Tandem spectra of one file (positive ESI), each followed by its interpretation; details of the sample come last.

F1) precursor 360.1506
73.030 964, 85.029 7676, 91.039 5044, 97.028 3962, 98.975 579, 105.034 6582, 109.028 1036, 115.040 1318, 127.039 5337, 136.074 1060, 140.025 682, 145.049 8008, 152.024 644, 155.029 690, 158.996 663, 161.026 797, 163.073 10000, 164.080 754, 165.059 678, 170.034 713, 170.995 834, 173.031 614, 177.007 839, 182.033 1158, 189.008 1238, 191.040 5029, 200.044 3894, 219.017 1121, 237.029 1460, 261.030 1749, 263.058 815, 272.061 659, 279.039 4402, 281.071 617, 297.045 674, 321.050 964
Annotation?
Composition C12H26NO11+; not identified further. This scan alone may not settle the call. Elutes at 0.4 min.
Assigned peaks: 85.029: C4H5O2+ | 91.039: C3H7O3+ | 97.028: C5H5O2+ | 105.034: C7H5O+ | 109.028: C6H5O2+ | 115.040: C5H7O3+ | 127.039: C6H7O3+ | 145.049: C6H9O4+ | 272.061: C7H14NO10+

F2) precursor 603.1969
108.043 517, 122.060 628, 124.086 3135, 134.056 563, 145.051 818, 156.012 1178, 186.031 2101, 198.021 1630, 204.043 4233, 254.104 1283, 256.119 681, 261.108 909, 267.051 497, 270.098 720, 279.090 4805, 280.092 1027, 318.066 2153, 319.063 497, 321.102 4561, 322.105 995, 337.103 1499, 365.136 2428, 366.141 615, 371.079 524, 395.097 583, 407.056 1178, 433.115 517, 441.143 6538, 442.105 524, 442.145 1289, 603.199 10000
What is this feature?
[M+H]+ of C24H34N4O12S; a weak lead is Cc1cc(C)nc(NS(=O)(=O)c2ccc(NC3OC(CO)C(OC4OC(CO)C(O)C(O)C4O)C(O)C3O)cc2)n1 or something close to it. Likely class: Benzene and substituted derivatives. This scan alone may not settle the call. Elutes at 0.9 min.
Ranked candidates for C24H34N4O12S [M+H]+: Cc1cc(C)nc(NS(=O)(=O)c2ccc(NC3OC(CO)C(OC4OC(CO)C(O)C(O)C4O)C(O)C3O)cc2)n1: 0.57 | something else: 0.43
Assigned peaks: 122.060: C7H8NO+ | 124.086: C6H10N3+ | 134.056: C3H8N3O3+ | 145.051: C7H5N4+ | 198.021: C6H6N4O2S+• | 204.043: C6H10N3O3S+ | 261.108: C10H17N2O6+ | 270.098: C12H16NO6+ | 365.136: C14H25N2O7S+ | 371.079: C16H19O8S+ | 442.105: C21H20N3O6S+ | 603.199: C24H35N4O12S+ precursor

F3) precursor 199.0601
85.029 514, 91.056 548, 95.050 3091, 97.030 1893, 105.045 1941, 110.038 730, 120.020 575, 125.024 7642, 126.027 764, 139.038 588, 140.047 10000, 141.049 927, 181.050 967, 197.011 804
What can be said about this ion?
[M+H]+ of C9H10O5; best candidate, uncertain: Syringic acid, COc1cc(C(=O)O)cc(OC)c1O. The call may need more than this one scan. Elutes at 2.4 min.
Ranked candidates for C9H10O5 [M+H]+: Syringic acid, COc1cc(C(=O)O)cc(OC)c1O: 0.51 | something else: 0.49
Assigned peaks: 85.029: C4H5O2+ | 125.024: C6H5O3+ | 139.038: C7H7O3+ | 140.047: C7H8O3+• | 181.050: C9H9O4+

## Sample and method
Organism: Homo sapiens
Instrument: maXis
Preparation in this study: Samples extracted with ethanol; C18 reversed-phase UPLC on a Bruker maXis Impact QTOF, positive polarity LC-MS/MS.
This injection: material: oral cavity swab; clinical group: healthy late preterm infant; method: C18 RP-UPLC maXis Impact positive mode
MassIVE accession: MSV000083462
